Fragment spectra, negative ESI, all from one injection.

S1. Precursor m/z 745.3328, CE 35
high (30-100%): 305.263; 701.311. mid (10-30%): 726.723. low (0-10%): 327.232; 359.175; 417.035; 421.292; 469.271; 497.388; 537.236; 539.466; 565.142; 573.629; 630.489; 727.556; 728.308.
Ranked ion formulas (unconfirmed): C42H53N2O6S2- (68% of fragment height). Elutes at 38.4 min.

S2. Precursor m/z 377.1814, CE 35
high (30-100%): 331.176 [C16H27O7- (loss of CH2O2)]. mid (10-30%): 330.116; 359.290. low (0-10%): 115.058; 124.956; 143.111; 163.931; 179.036 [C9H7O4-]; 197.027; 215.210; 233.153; 297.036; 317.184; 333.410; 346.004.
Best ion formula, uncertain: C17H29O9-. Estimated probability 0.77. Elutes at 38.4 min.

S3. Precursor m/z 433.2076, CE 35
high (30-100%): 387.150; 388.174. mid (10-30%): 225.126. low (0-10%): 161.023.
Best ion formula, uncertain: C20H33O10-. This scan alone may not settle the call. Some main peaks are unassigned, so the spectrum may be mixed. Elutes at 38.5 min.

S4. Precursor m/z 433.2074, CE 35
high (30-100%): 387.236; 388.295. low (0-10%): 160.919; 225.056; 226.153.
Best ion formula, uncertain: C20H33O10-. This scan alone may not settle the call. Some main peaks are unassigned, so the spectrum may be mixed. Elutes at 38.5 min.

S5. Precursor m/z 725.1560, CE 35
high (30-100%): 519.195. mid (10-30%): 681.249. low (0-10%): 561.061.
Best ion formula, uncertain: C29H32F3O18-. This ion alone may not settle the call. Some main peaks are unassigned, so the spectrum may be mixed. Elutes at 38.5 min.

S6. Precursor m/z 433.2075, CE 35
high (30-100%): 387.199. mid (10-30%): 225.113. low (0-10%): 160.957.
Best ion formula, uncertain: C20H33O10-. This scan alone may not settle the call. Elutes at 38.5 min.

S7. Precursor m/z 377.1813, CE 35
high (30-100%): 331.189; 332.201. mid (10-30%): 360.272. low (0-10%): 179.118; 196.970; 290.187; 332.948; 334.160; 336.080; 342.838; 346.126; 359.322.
Best ion formula, uncertain: C17H29O9-. This scan alone may not settle the call. Some main peaks are unassigned, so the spectrum may be mixed. Elutes at 38.5 min.

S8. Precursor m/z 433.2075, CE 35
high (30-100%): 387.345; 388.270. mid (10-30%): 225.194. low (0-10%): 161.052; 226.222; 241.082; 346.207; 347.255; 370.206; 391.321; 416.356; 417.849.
Best ion formula, uncertain: C20H33O10-. This scan alone may not settle the call. Some main peaks are unassigned, so the spectrum may be mixed. Elutes at 38.5 min.

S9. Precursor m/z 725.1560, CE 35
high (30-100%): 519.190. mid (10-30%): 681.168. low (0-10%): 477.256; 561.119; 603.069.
Best ion formula, uncertain: C29H32F3O18-. This ion alone may not settle the call. Elutes at 38.5 min.

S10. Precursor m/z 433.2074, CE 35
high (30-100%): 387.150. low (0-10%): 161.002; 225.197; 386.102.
Best ion formula, uncertain: C20H33O10-. This scan alone may not settle the call. Some main peaks are unassigned, so the spectrum may be mixed. Elutes at 38.5 min.

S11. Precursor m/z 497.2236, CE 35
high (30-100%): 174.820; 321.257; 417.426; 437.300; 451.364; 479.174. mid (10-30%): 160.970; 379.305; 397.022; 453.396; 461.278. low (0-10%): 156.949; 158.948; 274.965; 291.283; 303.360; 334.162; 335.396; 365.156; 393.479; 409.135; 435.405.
Best ion formula, uncertain: C21H37O13-. This scan alone may not settle the call. Some main peaks are unassigned, so the spectrum may be mixed. Elutes at 38.5 min.

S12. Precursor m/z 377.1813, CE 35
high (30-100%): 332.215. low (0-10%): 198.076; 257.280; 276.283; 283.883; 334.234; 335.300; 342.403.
Best ion formula, uncertain: C17H29O9-. This scan alone may not settle the call. Some main peaks are unassigned, so the spectrum may be mixed. Elutes at 38.6 min.

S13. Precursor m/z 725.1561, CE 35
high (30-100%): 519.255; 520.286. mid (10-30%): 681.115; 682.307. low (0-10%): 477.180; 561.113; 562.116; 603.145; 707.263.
Best ion formula, uncertain: C29H32F3O18-. This ion alone may not settle the call. Some main peaks are unassigned, so the spectrum may be mixed. Elutes at 38.6 min.

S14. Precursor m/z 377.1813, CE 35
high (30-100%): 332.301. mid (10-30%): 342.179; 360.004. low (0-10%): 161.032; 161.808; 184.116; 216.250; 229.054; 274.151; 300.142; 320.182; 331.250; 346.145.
Best ion formula, uncertain: C17H29O9-. This scan alone may not settle the call. Some main peaks are unassigned, so the spectrum may be mixed. Elutes at 38.6 min.

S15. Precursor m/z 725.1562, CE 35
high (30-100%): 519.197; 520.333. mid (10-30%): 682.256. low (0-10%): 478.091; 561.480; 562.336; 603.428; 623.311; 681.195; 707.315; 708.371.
Best ion formula, uncertain: C29H32F3O18-. This ion alone may not settle the call. Some main peaks are unassigned, so the spectrum may be mixed. Elutes at 38.6 min.

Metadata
Listed for the study as a whole: Petroselinum crispum, blank sample
Instrument: LTQ-FT (Thermo Fisher Scientific)
Run details: tissue: shoot; treatment: cultivation shelf grown; organism: Petroselinum crispum; cultivar: Paramount
Dataset: LC-MS analysis of parsley
